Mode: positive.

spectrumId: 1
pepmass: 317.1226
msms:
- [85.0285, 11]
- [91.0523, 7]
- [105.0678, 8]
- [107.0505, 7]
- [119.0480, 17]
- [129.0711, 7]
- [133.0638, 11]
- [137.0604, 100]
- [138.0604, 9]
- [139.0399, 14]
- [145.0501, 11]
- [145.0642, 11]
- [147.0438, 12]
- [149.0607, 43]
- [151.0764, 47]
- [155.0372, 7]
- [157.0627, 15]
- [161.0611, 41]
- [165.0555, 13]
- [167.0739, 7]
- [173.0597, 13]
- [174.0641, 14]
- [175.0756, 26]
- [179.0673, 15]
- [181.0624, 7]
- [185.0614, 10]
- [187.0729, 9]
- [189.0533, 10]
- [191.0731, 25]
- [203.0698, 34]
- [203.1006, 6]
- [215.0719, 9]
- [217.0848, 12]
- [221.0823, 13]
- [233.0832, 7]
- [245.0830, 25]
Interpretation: Fragments with one fitting formula: 85.0285 C4H5O2+. tR 0.8 min.

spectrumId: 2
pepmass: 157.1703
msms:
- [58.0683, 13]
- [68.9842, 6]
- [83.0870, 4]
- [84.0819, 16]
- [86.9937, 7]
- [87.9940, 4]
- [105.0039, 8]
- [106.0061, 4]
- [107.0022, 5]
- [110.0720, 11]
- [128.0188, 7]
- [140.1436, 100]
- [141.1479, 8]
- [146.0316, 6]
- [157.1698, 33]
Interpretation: Tentative composition C9H21N2+. This spectrum alone may not be enough to confirm it. tR 0.2 min.
Assigned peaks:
- 140.1436 C9H18N+ (loss of NH3)
- 157.1698 C9H21N2+ precursor
Structure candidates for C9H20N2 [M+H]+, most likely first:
- 4-Amino-2,2,6,6-tetramethylpyridine, CC1(C)CC(N)CC(C)(C)N1 (12%)
- none of these (88%)

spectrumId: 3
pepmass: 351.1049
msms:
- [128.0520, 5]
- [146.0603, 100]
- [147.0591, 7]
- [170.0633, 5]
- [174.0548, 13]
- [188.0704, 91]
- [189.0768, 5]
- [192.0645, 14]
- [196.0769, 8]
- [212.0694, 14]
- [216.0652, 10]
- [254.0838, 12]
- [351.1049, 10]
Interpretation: Tentative formulas, best first: C13H23N2O5S2+, score 0.09. tR 1.5 min.

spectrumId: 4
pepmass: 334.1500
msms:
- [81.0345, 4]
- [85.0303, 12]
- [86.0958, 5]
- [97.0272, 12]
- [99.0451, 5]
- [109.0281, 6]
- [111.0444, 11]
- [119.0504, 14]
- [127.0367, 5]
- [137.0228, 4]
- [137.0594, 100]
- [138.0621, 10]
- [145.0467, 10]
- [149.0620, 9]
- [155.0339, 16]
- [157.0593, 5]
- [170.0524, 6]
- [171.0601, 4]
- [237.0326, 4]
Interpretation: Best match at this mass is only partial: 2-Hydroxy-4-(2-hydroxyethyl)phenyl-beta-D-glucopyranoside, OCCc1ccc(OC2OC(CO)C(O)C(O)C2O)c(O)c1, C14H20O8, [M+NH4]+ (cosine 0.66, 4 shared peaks). Fragments with one fitting formula: 155.0339 C7H7O4+, 111.0444 C6H7O2+, 109.0281 C6H5O2+. tR 0.7 min.

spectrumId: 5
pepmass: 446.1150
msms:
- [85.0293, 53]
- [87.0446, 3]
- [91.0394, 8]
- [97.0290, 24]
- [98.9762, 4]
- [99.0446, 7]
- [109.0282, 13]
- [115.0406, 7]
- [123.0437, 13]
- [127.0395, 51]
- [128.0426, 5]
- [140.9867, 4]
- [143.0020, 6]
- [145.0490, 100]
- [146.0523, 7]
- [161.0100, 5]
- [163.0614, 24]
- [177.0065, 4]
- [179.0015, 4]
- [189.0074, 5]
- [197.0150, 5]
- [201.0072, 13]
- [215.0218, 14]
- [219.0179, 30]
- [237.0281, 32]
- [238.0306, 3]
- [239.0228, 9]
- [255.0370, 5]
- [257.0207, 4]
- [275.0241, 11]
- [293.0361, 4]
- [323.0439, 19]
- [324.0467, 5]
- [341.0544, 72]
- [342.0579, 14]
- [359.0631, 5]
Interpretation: Fragments with one fitting formula: 127.0395 C6H7O3+, 109.0282 C6H5O2+, 99.0446 C5H7O2+, 97.0290 C5H5O2+, 91.0394 C3H7O3+. tR 2.2 min.

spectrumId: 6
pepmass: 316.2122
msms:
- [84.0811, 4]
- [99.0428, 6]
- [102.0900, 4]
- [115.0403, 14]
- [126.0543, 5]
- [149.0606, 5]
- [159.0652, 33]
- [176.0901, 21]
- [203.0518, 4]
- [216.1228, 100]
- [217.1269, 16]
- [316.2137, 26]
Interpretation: Tentatively COC(=O)CCC(=O)OCCN1C(C)(C)CC(O)CC1(C)C (C16H29NO5, [M+H]+). tR 1.5 min.
Assigned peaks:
- 84.0811 C5H10N+
- 126.0543 C6H8NO2+
- 149.0606 C9H9O2+
- 159.0652 C7H11O4+
- 216.1228 C10H18NO4+
- 316.2137 C16H30NO5+ precursor
Structure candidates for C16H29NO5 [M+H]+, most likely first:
- COC(=O)CCC(=O)OCCN1C(C)(C)CC(O)CC1(C)C (64%)
- C=C(CC(=O)OC)OOCCN1C(C)(C)CC(O)CC1(C)C (6%)
- COC(=O)CCC(=O)OCCN1C(C)(C)CCC(O)C1(C)C (3%)
- none of these (27%)

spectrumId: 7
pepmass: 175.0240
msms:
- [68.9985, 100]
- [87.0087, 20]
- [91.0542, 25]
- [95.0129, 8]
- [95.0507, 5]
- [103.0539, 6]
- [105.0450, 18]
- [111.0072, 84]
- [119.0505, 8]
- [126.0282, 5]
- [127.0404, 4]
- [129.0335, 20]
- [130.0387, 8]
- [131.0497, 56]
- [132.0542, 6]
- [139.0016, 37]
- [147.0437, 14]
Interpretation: Ion formula C6H7O6+; adduct and structure open. Another ion of the same compound would help confirm this. tR 0.4 min.

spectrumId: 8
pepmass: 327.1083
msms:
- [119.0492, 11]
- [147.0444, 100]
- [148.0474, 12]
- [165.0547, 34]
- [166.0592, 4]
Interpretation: Likely Coumaroyl Hexoside, O=C(C=Cc1ccc(O)cc1)OC1OC(CO)C(O)C(O)C1O or a close isomer (C15H18O8, [M+H]+). Likely class: Cinnamic acids and derivatives. tR 2.1 min.
Assigned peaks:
- 119.0492 C8H7O+
- 147.0444 C9H7O2+
- 165.0547 C9H9O3+
Structure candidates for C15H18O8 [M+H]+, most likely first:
- Coumaroyl Hexoside, O=C(C=Cc1ccc(O)cc1)OC1OC(CO)C(O)C(O)C1O (16%)
- O=C(O)C=Cc1ccc(OC2OC(CO)C(O)C(O)C2O)cc1 (7%)
- O=C(C=Cc1ccccc1O)OC1OC(CO)C(O)C(O)C1O (4%)
- O=C(C=Cc1ccc(O)cc1)OCC1OC(O)C(O)C(O)C1O (3%)
- O=c1ccc2c(o1)CC(OC1OC(CO)C(O)C(O)C1O)C=C2 (3%)
- none of these (67%)

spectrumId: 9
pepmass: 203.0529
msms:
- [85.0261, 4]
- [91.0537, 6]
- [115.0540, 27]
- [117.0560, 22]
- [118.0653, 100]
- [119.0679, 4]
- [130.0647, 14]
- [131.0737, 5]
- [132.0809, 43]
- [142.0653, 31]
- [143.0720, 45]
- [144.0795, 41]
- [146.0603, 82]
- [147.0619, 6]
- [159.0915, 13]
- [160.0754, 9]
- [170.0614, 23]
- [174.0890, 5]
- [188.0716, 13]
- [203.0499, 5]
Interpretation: Fragments with one fitting formula: 142.0653 C10H8N+, 115.0540 C9H7+. tR 1.0 min.

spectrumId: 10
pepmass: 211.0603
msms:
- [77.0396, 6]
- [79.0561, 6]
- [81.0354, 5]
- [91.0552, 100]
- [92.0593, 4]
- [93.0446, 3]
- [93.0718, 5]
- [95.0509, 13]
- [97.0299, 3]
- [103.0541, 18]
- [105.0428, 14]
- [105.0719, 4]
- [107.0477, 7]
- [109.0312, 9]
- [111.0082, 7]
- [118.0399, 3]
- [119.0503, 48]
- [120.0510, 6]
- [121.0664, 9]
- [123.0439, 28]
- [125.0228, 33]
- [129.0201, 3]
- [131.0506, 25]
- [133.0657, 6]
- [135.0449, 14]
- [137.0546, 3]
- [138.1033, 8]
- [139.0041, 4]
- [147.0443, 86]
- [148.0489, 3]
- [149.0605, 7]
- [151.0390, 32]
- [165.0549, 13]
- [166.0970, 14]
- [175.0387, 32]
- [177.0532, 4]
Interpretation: Tentative composition C10H11O5+. This spectrum alone may not be enough to confirm it. tR 0.4 min.
Assigned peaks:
- 77.0396 C6H5+
- 91.0552 C7H7+
- 103.0541 C8H7+
- 111.0082 C5H3O3+
- 123.0439 C7H7O2+ (loss of C3H4O3)
- 125.0228 C6H5O3+ (loss of C4H6O2)
- 133.0657 C9H9O+ (loss of CH2O4)
- 135.0449 C8H7O2+ (loss of C2H4O3)
- 147.0443 C9H7O2+ (loss of CH2O2 + H2O)
- 149.0605 C9H9O2+ (loss of CH2O3)
- 151.0390 C8H7O3+ (loss of C2H4O2)
- 165.0549 C9H9O3+ (loss of CH2O2)
- 175.0387 C10H7O3+ (loss of 2 H2O)

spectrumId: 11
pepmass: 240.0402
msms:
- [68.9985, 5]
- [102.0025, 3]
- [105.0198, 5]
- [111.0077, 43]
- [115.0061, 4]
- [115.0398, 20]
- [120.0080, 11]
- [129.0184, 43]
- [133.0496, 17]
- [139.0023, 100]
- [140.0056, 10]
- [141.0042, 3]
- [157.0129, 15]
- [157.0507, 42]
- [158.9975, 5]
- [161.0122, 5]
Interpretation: Fragments with one fitting formula: 133.0496 C5H9O4+, 129.0184 C5H5O4+. tR 0.9 min.

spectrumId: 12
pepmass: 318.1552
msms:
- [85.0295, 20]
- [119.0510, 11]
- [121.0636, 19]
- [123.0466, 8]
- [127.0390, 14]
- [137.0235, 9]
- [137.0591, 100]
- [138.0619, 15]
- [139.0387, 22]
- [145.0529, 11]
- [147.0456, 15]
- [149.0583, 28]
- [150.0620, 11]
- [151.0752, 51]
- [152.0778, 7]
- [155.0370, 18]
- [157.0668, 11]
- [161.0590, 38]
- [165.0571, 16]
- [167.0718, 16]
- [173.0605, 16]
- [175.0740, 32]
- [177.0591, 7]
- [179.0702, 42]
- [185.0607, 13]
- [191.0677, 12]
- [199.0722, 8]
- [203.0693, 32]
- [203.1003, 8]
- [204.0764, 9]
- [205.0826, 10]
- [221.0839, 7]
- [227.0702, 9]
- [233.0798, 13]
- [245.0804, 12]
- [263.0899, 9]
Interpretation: Tentative composition C14H24NO7+. tR 0.7 min.
Assigned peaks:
- 127.0390 C6H7O3+
- 137.0235 C7H5O3+
- 137.0591 C8H9O2+
- 139.0387 C7H7O3+
- 151.0752 C9H11O2+
- 161.0590 C10H9O2+
- 165.0571 C12H7N+•
- 173.0605 C11H9O2+
- 185.0607 C12H9O2+

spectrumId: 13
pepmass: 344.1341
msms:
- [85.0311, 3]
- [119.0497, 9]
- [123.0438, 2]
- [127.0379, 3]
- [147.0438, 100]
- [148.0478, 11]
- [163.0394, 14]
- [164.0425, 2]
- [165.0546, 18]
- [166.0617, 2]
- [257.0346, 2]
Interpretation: Tentatively Coumaroyl Hexoside, O=C(C=Cc1ccc(O)cc1)OC1OC(CO)C(O)C(O)C1O or a related isomer (C15H18O8, [M+NH4]+). tR 1.9 min.
Assigned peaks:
- 119.0497 C8H7O+
- 147.0438 C9H7O2+
- 163.0394 C9H7O3+
- 165.0546 C9H9O3+
Structure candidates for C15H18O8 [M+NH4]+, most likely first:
- Coumaroyl Hexoside, O=C(C=Cc1ccc(O)cc1)OC1OC(CO)C(O)C(O)C1O (56%)
- O=C(C=Cc1ccccc1O)OC1OC(CO)C(O)C(O)C1O (5%)
- O=C(C=Cc1ccc(O)cc1)OCC1OC(O)C(O)C(O)C1O (4%)
- O=C(O)C=Cc1ccc(OC2OC(CO)C(O)C(O)C2O)cc1 (4%)
- none of these (31%)

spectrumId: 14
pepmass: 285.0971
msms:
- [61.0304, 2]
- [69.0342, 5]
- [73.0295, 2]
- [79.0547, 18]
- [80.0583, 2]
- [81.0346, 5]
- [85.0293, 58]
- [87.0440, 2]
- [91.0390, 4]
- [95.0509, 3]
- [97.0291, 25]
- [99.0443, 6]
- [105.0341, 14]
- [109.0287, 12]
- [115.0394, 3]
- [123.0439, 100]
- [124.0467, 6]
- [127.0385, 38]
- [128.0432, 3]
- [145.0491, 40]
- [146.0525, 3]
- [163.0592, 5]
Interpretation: Likely Benzoyl-beta-D-glucoside, O=C(OC1OC(CO)C(O)C(O)C1O)c1ccccc1 or a close isomer (C13H16O7, [M+H]+). Likely class: Organooxygen compounds. tR 2.2 min.
Assigned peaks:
- 69.0342 C4H5O+
- 79.0547 C6H7+
- 85.0293 C4H5O2+
- 91.0390 C3H7O3+
- 97.0291 C5H5O2+
- 99.0443 C5H7O2+
- 105.0341 C7H5O+
- 109.0287 C6H5O2+
- 123.0439 C7H7O2+
- 127.0385 C6H7O3+
- 145.0491 C6H9O4+
Structure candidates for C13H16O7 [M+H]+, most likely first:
- Benzoyl-beta-D-glucoside, O=C(OC1OC(CO)C(O)C(O)C1O)c1ccccc1 (37%)
- none of these (63%)

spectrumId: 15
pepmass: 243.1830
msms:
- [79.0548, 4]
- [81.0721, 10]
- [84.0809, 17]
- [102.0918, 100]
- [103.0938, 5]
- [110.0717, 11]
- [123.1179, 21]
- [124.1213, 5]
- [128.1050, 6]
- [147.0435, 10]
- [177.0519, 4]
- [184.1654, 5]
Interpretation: Fragments with one fitting formula: 110.0717 C5H8N3+, 102.0918 C5H12NO+, 84.0809 C5H10N+. tR 2.0 min.

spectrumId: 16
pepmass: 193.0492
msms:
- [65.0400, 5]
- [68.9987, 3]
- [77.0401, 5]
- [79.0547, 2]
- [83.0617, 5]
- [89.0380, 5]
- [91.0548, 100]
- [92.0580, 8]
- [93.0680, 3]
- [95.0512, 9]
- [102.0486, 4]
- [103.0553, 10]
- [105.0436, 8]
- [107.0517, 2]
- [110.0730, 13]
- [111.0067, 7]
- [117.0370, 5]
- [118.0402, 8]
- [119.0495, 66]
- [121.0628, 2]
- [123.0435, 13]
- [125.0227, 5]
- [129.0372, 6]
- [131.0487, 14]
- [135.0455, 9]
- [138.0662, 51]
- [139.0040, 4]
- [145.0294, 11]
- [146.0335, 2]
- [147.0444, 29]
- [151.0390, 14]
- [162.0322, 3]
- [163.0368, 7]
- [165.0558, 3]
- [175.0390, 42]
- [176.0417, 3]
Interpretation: Tentative composition C10H9O4+. This spectrum alone may not be enough to confirm it. tR 0.4 min.
Assigned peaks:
- 89.0380 C7H5+
- 91.0548 C7H7+
- 119.0495 C8H7O+ (loss of C2H2O3)
- 123.0435 C7H7O2+ (loss of C3H2O2)
- 125.0227 C6H5O3+ (loss of C4H4O)
- 131.0487 C9H7O+ (loss of CH2O3)
- 145.0294 C9H5O2+ (loss of CH4O2)
- 147.0444 C9H7O2+ (loss of CH2O2)
- 151.0390 C8H7O3+ (loss of C2H2O)
- 175.0390 C10H7O3+ (loss of H2O)

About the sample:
Source given for the study: food metagenome
MS platform: maXis
Preparation in this study: Standard global foodomics ethanol extraction; C18 reversed-phase UHPLC; Bruker maXis Impact QTOF, positive polarity LC-MS/MS.
Method: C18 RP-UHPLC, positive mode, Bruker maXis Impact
Material: cranberry juice
Extract: ethanol extraction
Beverage category: cranberry
Project: GFOP beverage
Accession: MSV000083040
